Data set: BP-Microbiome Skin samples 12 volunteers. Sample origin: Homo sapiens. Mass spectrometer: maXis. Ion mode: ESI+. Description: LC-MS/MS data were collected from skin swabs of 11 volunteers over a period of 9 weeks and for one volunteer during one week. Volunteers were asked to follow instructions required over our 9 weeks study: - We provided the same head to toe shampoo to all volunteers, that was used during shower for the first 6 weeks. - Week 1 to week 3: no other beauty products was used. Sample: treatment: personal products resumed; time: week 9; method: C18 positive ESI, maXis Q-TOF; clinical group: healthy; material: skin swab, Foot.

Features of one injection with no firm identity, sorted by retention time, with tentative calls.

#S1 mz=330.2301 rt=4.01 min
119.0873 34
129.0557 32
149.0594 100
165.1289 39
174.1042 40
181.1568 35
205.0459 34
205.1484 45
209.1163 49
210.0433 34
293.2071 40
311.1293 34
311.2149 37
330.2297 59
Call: Tentative composition C17H32NO5+. A better scan would help confirm this. Much of the strong signal is not assigned to this ion.

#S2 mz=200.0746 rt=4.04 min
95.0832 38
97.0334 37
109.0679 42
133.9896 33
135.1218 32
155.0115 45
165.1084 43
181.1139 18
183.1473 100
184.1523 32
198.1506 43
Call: Tentative composition C9H14NO2S+. A better scan would help confirm this. Much of the strong signal is not assigned to this ion.

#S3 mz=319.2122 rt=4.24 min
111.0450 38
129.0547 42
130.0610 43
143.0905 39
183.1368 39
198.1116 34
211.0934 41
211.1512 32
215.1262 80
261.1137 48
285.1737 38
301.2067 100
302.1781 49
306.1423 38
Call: Tentative composition C16H31O6+. Much of the strong signal is not assigned to this ion.
